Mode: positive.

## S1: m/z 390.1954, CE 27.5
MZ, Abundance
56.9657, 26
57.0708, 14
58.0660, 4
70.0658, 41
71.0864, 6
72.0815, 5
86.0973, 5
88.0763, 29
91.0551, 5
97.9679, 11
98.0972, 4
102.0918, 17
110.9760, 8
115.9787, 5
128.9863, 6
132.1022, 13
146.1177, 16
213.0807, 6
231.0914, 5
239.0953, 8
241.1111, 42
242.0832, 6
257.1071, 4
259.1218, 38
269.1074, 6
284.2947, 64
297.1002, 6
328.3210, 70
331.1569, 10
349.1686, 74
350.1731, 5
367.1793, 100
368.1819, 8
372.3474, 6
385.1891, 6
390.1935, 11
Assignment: Fragments with one fitting formula: 146.1177 C7H16NO2+, 132.1022 C6H14NO2+, 102.0918 C5H12NO+, 88.0763 C4H10NO+. No confident formula. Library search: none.

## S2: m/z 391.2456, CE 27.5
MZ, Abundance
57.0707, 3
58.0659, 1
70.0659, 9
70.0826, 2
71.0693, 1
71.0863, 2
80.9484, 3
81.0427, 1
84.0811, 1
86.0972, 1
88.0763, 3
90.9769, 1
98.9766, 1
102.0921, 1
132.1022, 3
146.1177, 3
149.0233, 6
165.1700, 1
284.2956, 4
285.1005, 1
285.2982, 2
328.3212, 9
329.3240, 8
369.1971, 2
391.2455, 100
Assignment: Fragments with one fitting formula: 146.1177 C7H16NO2+, 132.1022 C6H14NO2+, 88.0763 C4H10NO+, 84.0811 C5H10N+. No confident formula. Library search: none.

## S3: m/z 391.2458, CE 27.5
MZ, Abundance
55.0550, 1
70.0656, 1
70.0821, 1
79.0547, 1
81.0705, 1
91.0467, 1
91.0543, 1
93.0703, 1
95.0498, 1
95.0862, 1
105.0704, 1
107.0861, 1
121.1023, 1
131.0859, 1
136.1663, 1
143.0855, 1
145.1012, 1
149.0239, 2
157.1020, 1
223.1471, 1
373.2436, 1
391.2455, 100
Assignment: Fragments with one fitting formula: 145.1012 C11H13+, 143.0855 C11H11+, 131.0859 C10H11+, 107.0861 C8H11+, 105.0704 C8H9+, 95.0862 C7H11+, 95.0498 C6H7O+, 93.0703 C7H9+, 91.0543 C7H7+, 81.0705 C6H9+, 79.0547 C6H7+, 70.0656 C4H8N+. Often a marker: 91.0543 (benzyl or tropylium), 70.0656 (proline immonium); isomers are possible. No confident formula. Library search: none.

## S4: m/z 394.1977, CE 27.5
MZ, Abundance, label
70.0295, 3, 
86.0971, 17, C5H12N+
88.0400, 9, C3H6NO2+
91.0549, 11, C7H7+
93.0704, 2, 
98.0242, 4, 
103.0546, 3, 
120.0811, 100, C8H10N+
121.0844, 3, 
130.0653, 27, C9H8N+
132.1022, 5, C6H14NO2+
144.0808, 6, C10H10N+
172.0759, 8, C11H10NO+
175.0867, 19, C10H11N2O+
190.0863, 9, C11H12NO2+
217.0972, 6, C12H13N2O2+ loss of C7H15NO4
218.0809, 2, 
235.1078, 93, C12H15N2O3+ loss of C7H13NO3
236.1112, 3, 
263.1027, 17, C13H15N2O4+ loss of C6H13NO2
279.1718, 2, 
376.2510, 3, 
Assignment: Ion C19H28N3O6+, likely [M+H]+ of C19H27N3O6; structure open. Class: Polypeptides.
Candidates for C19H27N3O6 [M+H]+, with the chance of each: Asp-Phe-Leu, CC(C)CC(NC(=O)C(Cc1ccccc1)NC(=O)C(N)CC(=O)O)C(=O)O 30%; Asp-Phe-Ile, CCC(C)C(NC(=O)C(Cc1ccccc1)NC(=O)C(N)CC(=O)O)C(=O)O 18%; something else 52%

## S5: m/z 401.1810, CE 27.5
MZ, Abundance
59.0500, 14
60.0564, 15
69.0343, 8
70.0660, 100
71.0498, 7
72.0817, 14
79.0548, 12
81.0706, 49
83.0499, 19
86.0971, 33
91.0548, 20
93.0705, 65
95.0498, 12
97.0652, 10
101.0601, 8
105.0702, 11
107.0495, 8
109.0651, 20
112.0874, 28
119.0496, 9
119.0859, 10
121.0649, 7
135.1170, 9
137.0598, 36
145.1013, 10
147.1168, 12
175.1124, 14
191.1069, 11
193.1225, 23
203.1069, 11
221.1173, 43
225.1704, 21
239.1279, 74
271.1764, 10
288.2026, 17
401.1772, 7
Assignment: Mass differences fit C6H10O5 to 239.1279, C6H12O6 to 221.1173. Fragments with one fitting formula: 147.1168 C11H15+, 145.1013 C11H13+, 135.1170 C10H15+, 121.0649 C8H9O+, 119.0859 C9H11+, 112.0874 C5H10N3+, 109.0651 C7H9O+, 107.0495 C7H7O+, 105.0702 C8H9+, 101.0601 C5H9O2+, 97.0652 C6H9O+, 95.0498 C6H7O+, 93.0705 C7H9+, 91.0548 C7H7+, 86.0971 C5H12N+, 79.0548 C6H7+. Often a marker: 91.0548 (benzyl or tropylium), 86.0971 (leucine or isoleucine immonium); isomers are possible. No confident formula. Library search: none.

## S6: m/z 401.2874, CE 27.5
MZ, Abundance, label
60.0565, 9, 
69.0706, 3, 
70.0659, 88, C4H8N+
71.0499, 6, C4H7O+
72.0815, 4, 
84.0814, 3, 
86.0971, 29, C5H12N+
88.0763, 3, 
98.0608, 3, 
112.0873, 24, C5H10N3+
114.0915, 2, 
115.0869, 4, C5H11N2O+
128.1072, 8, C7H14NO+
130.0651, 6, C9H8N+
138.1278, 2, 
140.0818, 5, C6H10N3O+
148.0760, 2, 
157.1086, 7, C6H13N4O+
158.0602, 2, 
175.1191, 5, C6H15N4O2+
176.0706, 9, C10H10NO2+
183.1494, 7, C10H19N2O+
210.1605, 2, 
222.0762, 12, 
225.1711, 19, C11H21N4O+ loss of C7H16N2O3
229.1551, 2, 
242.1970, 2, 
270.1928, 3, 
271.1762, 6, C12H23N4O3+ loss of C6H14N2O
288.2032, 11, C12H26N5O3+ loss of C6H11NO
384.2612, 5, C18H34N5O4+ loss of NH3
401.2871, 100, C18H37N6O4+ precursor
Assignment: [M+H]+ of C18H36N6O4; a weak lead is Arg-Ile-Ile, CCC(C)C(NC(=O)C(NC(=O)C(N)CCCN=C(N)N)C(C)CC)C(=O)O or something close to it.
Candidates for C18H36N6O4 [M+H]+, with the chance of each: Arg-Ile-Ile, CCC(C)C(NC(=O)C(NC(=O)C(N)CCCN=C(N)N)C(C)CC)C(=O)O 10%; Arg-Leu-Leu, CC(C)CC(NC(=O)C(CC(C)C)NC(=O)C(N)CCCN=C(N)N)C(=O)O 5%; Arg-Leu-Ile, CCC(C)C(NC(=O)C(CC(C)C)NC(=O)C(N)CCCN=C(N)N)C(=O)O 4%; something else 81%

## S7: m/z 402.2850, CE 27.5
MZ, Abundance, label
55.0187, 15, C3H3O+
55.0551, 86, C4H7+
57.0345, 24, C3H5O+
67.0550, 80, C5H7+
69.0707, 86, C5H9+
79.0549, 81, C6H7+
81.0706, 75, C6H9+
83.0498, 16, C5H7O+
83.0863, 48, C6H11+
91.0548, 57, C7H7+
93.0705, 50, C7H9+
95.0859, 36, C7H11+
97.0652, 16, C6H9O+
97.1017, 77, C7H13+
105.0703, 54, C8H9+
107.0859, 100, C8H11+
109.1015, 29, C8H13+
117.0702, 24, C9H9+
119.0859, 32, C9H11+
121.1013, 21, C9H13+
125.0964, 77, C8H13O+
131.0853, 24, C10H11+
133.1012, 42, C10H13+
135.0805, 16, C9H11O+
138.1281, 15, 
145.1012, 36, C11H13+
147.1172, 28, C11H15+
149.0961, 19, C10H13O+
171.1018, 18, C9H15O3+
189.1125, 43, C9H17O4+
227.1278, 90, C12H19O4+ loss of C9H21NO2
229.1435, 20, C12H21O4+ loss of C9H19NO2
245.1382, 40, C12H21O5+ loss of C9H19NO
257.1893, 25, 
275.2010, 94, C18H27O2+ loss of C3H13NO4
349.2375, 95, C21H33O4+ loss of 2 H2O + NH3
Assignment: Tentatively the lipid MG 18:3;O2 (C21H36O6, [M+NH4]+).

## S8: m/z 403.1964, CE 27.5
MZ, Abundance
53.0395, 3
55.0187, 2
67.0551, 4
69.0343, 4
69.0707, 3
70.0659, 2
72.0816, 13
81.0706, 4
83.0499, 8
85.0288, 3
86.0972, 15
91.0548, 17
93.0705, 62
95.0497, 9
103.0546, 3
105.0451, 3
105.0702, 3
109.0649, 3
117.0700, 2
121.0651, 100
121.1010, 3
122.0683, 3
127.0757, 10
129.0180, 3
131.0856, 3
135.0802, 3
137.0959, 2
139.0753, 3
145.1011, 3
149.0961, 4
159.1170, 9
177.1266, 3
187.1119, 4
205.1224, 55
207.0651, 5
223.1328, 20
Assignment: Mass differences fit C6H12O6 to 223.1328. Fragments with one fitting formula: 159.1170 C12H15+, 127.0757 C7H11O2+, 121.0651 C8H9O+, 95.0497 C6H7O+, 93.0705 C7H9+, 91.0548 C7H7+. Often a marker: 91.0548 (benzyl or tropylium); isomers are possible. No confident formula. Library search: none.

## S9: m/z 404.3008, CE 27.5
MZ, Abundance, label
55.0551, 32, C4H7+
67.0552, 63, C5H7+
69.0707, 16, C5H9+
71.0862, 34, C5H11+
79.0548, 44, C6H7+
81.0705, 83, C6H9+
83.0500, 16, C5H7O+
83.0862, 18, C6H11+
91.0547, 28, C7H7+
93.0703, 51, C7H9+
95.0861, 28, C7H11+
97.1016, 30, C7H13+
99.0809, 38, C6H11O+
104.9929, 31, 
105.0703, 17, C8H9+
107.0858, 36, C8H11+
109.1014, 22, C8H13+
119.0859, 20, C9H11+
125.0965, 31, C8H13O+
133.1014, 17, C10H13+
140.1434, 17, 
149.1325, 26, C11H17+
151.1117, 22, C10H15O+
159.1174, 17, C12H15+
164.9202, 18, 
173.1169, 29, C9H17O3+
189.1124, 24, C9H17O4+
200.2008, 24, C12H26NO+
227.1279, 31, 
229.1440, 29, C12H21O4+ loss of C9H21NO2
245.1397, 21, 
262.9806, 18, 
269.1746, 100, 
277.2165, 47, C18H29O2+ loss of C3H13NO4
286.2017, 19, C15H28NO4+ loss of C6H14O2
351.2520, 62, 
Assignment: Composition C21H42NO6+; not identified further.

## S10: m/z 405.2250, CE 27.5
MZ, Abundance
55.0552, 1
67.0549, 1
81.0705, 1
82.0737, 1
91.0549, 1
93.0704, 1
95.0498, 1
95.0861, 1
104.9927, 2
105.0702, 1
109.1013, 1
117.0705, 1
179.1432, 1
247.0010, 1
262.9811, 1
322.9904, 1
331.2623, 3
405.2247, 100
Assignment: Fragments with one fitting formula: 117.0705 C9H9+, 109.1013 C8H13+, 105.0702 C8H9+, 95.0861 C7H11+, 95.0498 C6H7O+, 93.0704 C7H9+, 91.0549 C7H7+, 81.0705 C6H9+. Often a marker: 91.0549 (benzyl or tropylium); isomers are possible. No confident formula. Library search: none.

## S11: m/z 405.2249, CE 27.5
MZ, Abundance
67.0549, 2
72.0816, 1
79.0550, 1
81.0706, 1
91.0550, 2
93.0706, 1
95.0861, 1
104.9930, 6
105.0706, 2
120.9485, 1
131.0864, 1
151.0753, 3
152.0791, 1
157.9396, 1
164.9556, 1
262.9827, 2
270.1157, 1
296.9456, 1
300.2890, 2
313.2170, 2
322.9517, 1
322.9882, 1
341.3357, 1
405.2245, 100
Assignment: Tentative composition C21H34NaO6+.

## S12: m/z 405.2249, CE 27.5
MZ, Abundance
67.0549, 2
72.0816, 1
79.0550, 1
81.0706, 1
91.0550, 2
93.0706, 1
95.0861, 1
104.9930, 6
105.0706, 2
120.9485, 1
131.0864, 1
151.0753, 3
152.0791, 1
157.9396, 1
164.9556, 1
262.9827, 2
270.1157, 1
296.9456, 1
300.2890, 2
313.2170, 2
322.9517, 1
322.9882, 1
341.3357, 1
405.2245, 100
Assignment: Tentative composition C21H34NaO6+.

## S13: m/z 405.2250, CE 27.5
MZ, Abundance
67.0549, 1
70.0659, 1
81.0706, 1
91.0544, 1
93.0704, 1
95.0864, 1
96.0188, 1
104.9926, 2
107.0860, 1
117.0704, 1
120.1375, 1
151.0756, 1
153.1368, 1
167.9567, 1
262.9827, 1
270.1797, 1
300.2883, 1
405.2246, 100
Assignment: Fragments with one fitting formula: 151.0756 C9H11O2+, 117.0704 C9H9+, 107.0860 C8H11+, 93.0704 C7H9+, 91.0544 C7H7+, 67.0549 C5H7+. Often a marker: 91.0544 (benzyl or tropylium); isomers are possible. No confident formula. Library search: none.

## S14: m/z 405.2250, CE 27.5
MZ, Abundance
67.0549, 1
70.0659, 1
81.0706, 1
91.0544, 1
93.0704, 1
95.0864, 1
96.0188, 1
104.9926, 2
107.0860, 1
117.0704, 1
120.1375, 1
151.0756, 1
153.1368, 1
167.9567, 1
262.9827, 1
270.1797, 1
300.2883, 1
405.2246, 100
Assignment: Fragments with one fitting formula: 151.0756 C9H11O2+, 117.0704 C9H9+, 107.0860 C8H11+, 93.0704 C7H9+, 91.0544 C7H7+, 67.0549 C5H7+. Often a marker: 91.0544 (benzyl or tropylium); isomers are possible. No confident formula. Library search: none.

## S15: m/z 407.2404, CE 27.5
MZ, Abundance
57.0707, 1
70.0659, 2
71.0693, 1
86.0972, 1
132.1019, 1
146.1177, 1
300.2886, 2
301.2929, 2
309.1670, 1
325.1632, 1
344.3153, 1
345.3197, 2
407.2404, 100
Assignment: Fragments with one fitting formula: 146.1177 C7H16NO2+, 132.1019 C6H14NO2+. No confident formula. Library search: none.

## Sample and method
Source given for the study: Pinellia ternata
Instrument: Q Exactive
Dataset: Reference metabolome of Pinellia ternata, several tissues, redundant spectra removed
